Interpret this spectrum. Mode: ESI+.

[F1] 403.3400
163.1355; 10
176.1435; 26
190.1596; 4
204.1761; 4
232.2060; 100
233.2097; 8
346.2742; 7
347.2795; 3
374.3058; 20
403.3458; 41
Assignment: Tentative composition C23H47O5+. A better scan would help confirm this. Much of the strong signal is not assigned to this ion. Retention time: 5.9 min.

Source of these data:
Source given for the study: environmental samples
Instrument: Q Exactive
Preparation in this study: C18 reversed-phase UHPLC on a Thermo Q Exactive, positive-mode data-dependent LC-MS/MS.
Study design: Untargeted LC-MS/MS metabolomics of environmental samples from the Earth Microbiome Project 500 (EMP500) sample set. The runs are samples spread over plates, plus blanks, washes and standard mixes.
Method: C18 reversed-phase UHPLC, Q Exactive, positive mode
Study: EMP 500 Metabolomics
